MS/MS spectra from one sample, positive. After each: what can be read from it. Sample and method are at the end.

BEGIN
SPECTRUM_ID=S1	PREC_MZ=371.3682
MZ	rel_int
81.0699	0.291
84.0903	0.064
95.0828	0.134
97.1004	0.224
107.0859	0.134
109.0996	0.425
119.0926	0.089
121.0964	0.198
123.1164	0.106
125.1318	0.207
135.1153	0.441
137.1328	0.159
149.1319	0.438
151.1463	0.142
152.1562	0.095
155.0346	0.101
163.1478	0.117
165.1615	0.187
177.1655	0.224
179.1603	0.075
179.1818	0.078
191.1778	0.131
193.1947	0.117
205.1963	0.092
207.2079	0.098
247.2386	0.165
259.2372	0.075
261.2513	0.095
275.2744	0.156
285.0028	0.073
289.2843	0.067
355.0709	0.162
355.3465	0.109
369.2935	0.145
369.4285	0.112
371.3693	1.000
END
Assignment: Best ion formula, uncertain: C27H47+. Eluted at 592 s.

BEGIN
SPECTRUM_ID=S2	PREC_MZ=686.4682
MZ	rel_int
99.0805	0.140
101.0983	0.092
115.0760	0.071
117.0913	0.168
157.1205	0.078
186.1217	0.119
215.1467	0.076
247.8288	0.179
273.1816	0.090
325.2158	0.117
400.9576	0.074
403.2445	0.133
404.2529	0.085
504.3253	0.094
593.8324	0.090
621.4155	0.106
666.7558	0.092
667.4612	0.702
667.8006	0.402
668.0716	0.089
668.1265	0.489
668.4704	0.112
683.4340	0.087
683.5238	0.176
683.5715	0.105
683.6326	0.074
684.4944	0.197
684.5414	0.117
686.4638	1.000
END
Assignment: Fragments with one fitting formula: 117.0913 C6H13O2+, 115.0760 C6H11O2+, 99.0805 C6H11O+. Eluted at 606 s.

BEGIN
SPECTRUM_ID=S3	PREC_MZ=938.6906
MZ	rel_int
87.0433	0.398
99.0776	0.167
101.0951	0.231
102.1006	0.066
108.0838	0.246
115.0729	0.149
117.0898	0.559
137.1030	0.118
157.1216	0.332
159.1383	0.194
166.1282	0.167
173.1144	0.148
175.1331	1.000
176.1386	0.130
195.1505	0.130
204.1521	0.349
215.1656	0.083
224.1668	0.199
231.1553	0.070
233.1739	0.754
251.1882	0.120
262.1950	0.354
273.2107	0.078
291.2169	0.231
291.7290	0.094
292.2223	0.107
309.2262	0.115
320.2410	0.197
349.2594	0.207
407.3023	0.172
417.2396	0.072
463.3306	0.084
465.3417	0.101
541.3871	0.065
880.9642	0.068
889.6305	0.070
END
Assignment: Fragments with one fitting formula: 159.1383 C9H19O2+, 87.0433 C4H7O2+. Eluted at 591 s.

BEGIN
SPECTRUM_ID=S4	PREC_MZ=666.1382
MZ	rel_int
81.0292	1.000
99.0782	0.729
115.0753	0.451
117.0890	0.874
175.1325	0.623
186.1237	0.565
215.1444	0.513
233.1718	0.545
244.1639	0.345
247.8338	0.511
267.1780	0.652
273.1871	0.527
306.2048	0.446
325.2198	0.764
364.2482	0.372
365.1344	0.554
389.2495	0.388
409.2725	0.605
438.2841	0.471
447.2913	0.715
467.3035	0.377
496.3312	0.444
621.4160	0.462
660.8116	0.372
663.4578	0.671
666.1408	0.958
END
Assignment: Likely inorganic or metal-containing ion. A better scan would help confirm this. Eluted at 598 s.

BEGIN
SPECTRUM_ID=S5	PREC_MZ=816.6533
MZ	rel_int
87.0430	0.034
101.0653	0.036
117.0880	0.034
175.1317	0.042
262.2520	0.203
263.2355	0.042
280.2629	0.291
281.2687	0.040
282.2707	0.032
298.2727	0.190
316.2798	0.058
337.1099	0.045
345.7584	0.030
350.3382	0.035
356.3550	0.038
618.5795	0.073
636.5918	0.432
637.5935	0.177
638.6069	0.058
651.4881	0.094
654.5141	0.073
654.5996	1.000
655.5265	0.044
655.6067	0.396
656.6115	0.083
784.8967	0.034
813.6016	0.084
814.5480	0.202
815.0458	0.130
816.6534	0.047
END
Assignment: Tentatively the lipid HexCer 40:1;O4 (C46H89NO10, [M+H]+). Eluted at 593 s.
Annotated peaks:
  m/z 175.1317 C9H19O3+
  m/z 262.2520 C18H32N+
  m/z 263.2355 C18H31O+
  m/z 280.2629 C18H34NO+
  m/z 298.2727 C18H36NO2+
  m/z 618.5795 C40H76NO3+
  m/z 636.5918 C40H78NO4+
  m/z 638.6069 C40H80NO4+
  m/z 654.5141 C34H72NO10+
  m/z 654.5996 C40H80NO5+
  m/z 816.6534 C46H90NO10+ (precursor)

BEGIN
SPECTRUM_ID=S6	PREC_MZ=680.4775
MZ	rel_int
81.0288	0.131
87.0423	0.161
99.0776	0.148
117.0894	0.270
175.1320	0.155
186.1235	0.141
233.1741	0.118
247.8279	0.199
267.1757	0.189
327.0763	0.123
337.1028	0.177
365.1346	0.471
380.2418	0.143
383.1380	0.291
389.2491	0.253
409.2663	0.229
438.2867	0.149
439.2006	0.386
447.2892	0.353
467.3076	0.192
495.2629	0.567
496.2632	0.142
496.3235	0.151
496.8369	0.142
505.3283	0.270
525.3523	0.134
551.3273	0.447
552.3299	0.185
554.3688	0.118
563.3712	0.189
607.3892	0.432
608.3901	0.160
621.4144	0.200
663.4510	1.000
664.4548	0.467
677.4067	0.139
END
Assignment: Best ion formula, uncertain: C42H67NO4P+. A better scan would help confirm this. Eluted at 619 s.

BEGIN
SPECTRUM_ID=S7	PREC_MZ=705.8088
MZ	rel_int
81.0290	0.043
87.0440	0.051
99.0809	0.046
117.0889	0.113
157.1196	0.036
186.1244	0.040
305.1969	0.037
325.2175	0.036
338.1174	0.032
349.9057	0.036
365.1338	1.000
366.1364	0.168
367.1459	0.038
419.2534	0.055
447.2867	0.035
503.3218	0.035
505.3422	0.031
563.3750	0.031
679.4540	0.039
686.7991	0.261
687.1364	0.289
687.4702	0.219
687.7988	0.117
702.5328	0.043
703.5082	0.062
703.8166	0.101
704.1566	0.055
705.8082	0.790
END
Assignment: Precursor loses H2O to 687.7988. Fragments with one fitting formula: 87.0440 C4H7O2+. Eluted at 624 s.

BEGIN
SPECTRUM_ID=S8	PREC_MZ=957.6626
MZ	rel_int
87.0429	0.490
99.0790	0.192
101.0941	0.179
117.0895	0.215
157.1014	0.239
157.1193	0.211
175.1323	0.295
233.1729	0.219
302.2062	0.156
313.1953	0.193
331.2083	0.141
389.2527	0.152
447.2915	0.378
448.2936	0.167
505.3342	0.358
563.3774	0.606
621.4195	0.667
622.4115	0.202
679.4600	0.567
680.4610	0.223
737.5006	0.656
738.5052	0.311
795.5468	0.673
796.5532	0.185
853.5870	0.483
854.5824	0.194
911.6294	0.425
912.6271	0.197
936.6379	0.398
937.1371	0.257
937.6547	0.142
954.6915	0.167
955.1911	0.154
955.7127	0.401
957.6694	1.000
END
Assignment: Precursor loses HF to 937.6547. Fragments with one fitting formula: 157.1014 C12H13+. Eluted at 593 s.

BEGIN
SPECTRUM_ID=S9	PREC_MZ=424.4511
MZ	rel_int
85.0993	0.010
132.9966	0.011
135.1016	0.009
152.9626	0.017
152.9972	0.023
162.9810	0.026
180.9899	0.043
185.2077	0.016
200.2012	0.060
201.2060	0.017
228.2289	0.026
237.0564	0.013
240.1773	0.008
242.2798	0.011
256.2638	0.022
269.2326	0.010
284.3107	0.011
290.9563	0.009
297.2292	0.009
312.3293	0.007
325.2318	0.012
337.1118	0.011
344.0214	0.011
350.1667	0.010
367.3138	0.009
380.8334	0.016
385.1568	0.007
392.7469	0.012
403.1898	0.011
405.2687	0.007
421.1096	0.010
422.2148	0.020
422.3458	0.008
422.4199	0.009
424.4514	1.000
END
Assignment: Best ion formula, uncertain: C28H58NO+. Eluted at 596 s.

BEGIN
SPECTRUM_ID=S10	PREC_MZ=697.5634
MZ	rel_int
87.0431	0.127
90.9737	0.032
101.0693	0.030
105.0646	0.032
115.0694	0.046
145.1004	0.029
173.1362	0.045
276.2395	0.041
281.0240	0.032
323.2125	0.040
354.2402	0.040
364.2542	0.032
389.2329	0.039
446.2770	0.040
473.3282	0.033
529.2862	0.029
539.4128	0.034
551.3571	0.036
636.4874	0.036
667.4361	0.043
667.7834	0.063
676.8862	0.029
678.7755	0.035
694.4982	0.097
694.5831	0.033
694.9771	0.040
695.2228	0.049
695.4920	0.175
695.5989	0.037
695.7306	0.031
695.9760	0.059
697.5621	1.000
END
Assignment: Fragments with one fitting formula: 145.1004 C11H13+, 87.0431 C4H7O2+. Eluted at 607 s.

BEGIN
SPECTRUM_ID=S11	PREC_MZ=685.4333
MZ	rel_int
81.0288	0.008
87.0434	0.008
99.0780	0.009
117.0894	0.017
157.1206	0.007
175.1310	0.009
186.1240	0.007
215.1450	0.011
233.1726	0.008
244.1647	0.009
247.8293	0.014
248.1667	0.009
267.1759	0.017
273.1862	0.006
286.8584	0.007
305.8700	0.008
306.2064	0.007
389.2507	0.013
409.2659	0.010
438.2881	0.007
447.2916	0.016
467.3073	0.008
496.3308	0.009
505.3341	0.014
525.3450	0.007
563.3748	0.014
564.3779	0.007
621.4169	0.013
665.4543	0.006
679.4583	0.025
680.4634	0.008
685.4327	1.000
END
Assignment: Best ion formula, uncertain: C42H63NaO4P+. Another ion of the same compound would help confirm this. Eluted at 618 s.

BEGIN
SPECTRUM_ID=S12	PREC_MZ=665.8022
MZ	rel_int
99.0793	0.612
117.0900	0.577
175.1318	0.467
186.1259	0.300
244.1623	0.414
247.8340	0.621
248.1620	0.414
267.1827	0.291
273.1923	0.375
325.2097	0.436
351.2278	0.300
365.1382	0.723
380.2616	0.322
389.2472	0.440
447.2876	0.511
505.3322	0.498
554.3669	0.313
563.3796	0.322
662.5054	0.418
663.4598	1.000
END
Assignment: Likely inorganic or metal-containing ion. A better scan would help confirm this. Eluted at 595 s.

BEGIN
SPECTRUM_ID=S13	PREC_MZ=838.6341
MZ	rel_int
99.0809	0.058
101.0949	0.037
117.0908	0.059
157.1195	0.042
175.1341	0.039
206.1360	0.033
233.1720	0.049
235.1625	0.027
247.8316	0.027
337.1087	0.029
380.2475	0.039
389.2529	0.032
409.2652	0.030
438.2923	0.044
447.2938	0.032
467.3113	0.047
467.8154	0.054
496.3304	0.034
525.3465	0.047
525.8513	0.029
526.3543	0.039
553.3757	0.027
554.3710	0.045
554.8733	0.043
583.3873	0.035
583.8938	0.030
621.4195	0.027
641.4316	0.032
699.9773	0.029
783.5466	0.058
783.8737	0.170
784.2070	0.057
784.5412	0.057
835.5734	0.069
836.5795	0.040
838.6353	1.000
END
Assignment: Best ion formula, uncertain: C46H89NNaO10+. Another ion of the same compound would help confirm this. Eluted at 594 s.

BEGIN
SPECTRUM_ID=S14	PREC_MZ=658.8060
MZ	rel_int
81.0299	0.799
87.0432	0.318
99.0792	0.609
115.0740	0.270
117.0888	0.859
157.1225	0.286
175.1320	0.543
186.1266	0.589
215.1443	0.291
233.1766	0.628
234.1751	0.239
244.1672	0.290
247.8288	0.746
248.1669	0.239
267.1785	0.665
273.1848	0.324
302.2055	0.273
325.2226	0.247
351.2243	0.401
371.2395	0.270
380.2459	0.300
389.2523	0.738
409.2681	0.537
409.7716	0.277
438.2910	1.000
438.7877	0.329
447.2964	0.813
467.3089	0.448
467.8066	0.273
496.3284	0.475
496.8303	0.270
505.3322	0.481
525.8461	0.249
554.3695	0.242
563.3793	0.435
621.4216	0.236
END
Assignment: Fragments with one fitting formula: 157.1225 C9H17O2+, 87.0432 C4H7O2+. Eluted at 602 s.

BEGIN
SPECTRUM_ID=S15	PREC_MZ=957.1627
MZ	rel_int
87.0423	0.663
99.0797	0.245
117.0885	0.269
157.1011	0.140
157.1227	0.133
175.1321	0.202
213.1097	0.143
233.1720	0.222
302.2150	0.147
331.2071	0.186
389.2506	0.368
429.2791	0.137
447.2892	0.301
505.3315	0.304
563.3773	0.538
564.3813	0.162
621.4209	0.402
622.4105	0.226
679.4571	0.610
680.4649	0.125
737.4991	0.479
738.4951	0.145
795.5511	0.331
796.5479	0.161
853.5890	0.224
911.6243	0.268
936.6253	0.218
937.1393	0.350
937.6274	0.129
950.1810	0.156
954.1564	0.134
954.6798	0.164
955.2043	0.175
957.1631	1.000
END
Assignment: Fragments with one fitting formula: 157.1227 C9H17O2+, 157.1011 C12H13+. Eluted at 594 s.

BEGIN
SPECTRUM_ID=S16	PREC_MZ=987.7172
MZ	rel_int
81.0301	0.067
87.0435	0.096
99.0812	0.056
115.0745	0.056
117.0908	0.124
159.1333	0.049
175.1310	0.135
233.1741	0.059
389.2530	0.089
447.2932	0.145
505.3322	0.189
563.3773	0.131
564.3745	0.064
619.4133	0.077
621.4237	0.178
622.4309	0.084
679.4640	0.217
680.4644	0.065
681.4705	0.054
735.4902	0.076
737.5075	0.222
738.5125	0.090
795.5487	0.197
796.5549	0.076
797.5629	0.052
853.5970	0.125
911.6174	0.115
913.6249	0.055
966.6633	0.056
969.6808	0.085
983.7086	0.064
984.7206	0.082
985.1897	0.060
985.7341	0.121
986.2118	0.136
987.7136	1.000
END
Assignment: Fragments with one fitting formula: 99.0812 C6H11O+, 87.0435 C4H7O2+. Eluted at 599 s.

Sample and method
Organism or sample type: Homo sapiens
Mass spectrometer: maXis
Sample: material: feces
Dataset: Danone fermentation study
Keywords: fecal, fermentation, fermented foods
MassIVE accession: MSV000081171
